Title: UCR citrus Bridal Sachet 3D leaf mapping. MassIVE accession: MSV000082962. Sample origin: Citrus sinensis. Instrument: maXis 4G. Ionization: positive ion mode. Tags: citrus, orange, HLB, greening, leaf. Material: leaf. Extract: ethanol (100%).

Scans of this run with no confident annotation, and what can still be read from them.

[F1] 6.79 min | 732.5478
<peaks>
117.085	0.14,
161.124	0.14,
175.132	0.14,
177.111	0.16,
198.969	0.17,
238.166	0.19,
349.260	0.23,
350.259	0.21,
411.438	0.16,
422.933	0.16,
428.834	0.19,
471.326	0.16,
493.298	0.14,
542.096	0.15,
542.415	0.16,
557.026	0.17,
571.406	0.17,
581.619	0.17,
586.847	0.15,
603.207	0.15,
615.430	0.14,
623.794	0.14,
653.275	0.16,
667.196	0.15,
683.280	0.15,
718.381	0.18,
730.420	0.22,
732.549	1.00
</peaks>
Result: Ion formula probably C36H78NO13+. Another ion of the same compound would help confirm this. Much of the strong signal is not assigned to this ion.

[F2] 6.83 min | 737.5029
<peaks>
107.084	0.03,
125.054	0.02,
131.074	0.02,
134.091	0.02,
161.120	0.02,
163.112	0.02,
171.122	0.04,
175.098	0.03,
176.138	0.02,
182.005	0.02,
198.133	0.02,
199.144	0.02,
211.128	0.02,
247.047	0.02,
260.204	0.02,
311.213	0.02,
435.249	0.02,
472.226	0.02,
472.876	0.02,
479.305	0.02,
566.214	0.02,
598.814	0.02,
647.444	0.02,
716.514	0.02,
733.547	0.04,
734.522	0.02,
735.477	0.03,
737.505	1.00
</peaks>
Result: Ion formula probably C36H74NaO13+. Another ion of the same compound would help confirm this.

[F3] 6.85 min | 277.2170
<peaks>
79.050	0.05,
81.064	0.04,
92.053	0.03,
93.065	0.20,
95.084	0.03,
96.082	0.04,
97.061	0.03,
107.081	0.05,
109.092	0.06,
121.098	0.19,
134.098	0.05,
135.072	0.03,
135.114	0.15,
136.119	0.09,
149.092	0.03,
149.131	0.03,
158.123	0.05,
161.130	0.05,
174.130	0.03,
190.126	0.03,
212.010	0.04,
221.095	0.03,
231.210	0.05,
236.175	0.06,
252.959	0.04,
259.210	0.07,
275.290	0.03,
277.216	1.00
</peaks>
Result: Ion formula C18H29O2+; adduct and structure open.

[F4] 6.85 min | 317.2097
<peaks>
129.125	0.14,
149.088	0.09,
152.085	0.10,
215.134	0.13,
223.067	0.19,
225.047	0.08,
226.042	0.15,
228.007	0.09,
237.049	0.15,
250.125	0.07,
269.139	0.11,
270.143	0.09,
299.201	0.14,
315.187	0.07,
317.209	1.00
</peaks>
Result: Ion formula probably C20H29O3+. A better scan would help confirm this.

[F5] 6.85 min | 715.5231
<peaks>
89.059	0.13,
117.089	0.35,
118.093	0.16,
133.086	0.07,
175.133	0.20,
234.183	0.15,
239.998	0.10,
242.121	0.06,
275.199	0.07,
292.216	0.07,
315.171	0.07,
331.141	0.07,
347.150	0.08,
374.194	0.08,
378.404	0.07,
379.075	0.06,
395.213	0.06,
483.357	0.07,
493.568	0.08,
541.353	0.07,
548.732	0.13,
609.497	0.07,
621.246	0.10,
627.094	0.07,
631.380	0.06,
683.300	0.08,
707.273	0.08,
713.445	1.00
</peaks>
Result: Ion formula probably C36H75O13+. A better scan would help confirm this.

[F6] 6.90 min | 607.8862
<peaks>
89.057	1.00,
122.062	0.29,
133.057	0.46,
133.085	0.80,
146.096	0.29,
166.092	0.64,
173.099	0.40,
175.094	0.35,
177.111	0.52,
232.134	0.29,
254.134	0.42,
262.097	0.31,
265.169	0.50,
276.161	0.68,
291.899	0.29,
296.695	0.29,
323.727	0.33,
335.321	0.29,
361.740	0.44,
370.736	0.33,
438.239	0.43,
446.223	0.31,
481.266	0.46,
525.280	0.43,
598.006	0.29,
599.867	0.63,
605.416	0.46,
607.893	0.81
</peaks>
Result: Fragments with one fitting formula: 146.096 C10H12N+.

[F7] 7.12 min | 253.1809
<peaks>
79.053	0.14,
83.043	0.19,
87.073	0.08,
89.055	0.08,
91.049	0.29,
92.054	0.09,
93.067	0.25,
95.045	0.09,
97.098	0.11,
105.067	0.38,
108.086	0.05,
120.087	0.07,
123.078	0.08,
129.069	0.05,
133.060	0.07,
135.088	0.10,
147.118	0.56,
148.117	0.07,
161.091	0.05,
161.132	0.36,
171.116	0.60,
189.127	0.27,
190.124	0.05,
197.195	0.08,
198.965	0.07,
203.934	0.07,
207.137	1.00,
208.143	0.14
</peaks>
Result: C15H25O3+; most likely C15H24O3 as [M+H]+. No structure assigned. Estimated probability 0.82.
Fragment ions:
  79.053: C6H7+
  129.069: C10H9+
  161.132: C12H17+ loss of C3H8O3
  171.116: C13H15+ loss of C2H10O3
  189.127: C13H17O+ loss of C2H8O2
  207.137: C13H19O2+ loss of C2H6O

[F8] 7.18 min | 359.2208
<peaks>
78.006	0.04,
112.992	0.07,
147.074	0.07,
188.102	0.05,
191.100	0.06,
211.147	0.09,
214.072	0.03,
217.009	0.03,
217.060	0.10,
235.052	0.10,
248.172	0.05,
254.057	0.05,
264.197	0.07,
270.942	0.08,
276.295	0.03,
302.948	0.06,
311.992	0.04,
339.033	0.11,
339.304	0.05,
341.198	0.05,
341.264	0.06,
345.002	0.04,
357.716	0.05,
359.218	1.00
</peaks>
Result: Ion formula probably C20H32NaO4+. A better scan would help confirm this.

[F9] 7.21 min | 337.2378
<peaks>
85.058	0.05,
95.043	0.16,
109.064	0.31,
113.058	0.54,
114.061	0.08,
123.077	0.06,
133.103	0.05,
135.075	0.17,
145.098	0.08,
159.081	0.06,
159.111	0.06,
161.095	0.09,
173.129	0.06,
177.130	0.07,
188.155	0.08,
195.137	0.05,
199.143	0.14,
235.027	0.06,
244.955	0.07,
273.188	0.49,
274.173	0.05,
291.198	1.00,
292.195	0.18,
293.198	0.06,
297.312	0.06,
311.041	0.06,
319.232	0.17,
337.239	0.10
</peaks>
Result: Ion formula C20H33O4+; adduct and structure open. A better scan would help confirm this.

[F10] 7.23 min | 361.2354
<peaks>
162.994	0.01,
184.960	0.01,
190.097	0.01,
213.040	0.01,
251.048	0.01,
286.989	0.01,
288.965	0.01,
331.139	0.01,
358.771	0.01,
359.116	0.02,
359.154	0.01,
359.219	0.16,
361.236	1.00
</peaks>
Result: Ion formula probably C20H34NaO4+. A better scan would help confirm this.

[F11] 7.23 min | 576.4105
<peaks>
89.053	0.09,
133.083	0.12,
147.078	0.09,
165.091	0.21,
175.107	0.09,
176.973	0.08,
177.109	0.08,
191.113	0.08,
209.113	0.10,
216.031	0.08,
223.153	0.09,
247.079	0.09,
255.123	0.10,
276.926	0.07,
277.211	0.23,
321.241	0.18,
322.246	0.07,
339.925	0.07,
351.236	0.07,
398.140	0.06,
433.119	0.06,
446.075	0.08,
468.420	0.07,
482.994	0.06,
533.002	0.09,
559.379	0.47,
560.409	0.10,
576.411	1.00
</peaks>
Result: Ion formula C30H58NO9+; adduct and structure open. A better scan would help confirm this.

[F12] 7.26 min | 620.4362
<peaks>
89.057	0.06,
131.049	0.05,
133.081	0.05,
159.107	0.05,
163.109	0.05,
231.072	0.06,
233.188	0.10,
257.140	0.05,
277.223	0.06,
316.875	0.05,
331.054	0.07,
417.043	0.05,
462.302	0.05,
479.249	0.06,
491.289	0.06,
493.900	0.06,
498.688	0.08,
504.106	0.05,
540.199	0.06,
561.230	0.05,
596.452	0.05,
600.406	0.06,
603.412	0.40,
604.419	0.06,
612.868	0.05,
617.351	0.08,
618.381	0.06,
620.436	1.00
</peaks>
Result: Ion formula probably C32H62NO10+. A better scan would help confirm this.

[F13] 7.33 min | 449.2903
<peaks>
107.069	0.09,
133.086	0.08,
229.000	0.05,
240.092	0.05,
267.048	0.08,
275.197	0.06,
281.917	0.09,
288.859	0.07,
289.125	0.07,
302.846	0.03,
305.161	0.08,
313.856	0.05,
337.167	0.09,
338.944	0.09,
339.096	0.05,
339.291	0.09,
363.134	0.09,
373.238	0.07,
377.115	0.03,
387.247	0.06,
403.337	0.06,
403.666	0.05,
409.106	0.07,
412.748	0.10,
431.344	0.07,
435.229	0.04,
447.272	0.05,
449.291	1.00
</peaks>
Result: Ion formula probably C24H42NaO6+. Another ion of the same compound would help confirm this.

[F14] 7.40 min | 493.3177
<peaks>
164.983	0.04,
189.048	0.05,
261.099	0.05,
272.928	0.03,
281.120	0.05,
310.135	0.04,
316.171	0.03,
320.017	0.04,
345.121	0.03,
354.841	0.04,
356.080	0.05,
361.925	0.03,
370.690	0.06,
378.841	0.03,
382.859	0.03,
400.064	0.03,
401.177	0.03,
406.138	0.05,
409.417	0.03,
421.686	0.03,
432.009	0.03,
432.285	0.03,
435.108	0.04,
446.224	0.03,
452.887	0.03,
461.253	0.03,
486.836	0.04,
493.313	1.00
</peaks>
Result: Ion formula probably C26H46NaO7+. Another ion of the same compound would help confirm this.

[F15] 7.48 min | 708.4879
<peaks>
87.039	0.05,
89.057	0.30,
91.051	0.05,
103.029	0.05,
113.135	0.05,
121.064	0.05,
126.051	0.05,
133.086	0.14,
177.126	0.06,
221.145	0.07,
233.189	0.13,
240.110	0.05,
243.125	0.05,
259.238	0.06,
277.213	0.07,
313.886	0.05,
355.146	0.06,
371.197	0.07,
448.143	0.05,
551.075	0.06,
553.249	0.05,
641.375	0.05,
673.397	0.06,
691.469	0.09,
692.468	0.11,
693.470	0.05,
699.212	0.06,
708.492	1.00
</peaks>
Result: Ion formula C36H70NO12+; adduct and structure open. A better scan would help confirm this.
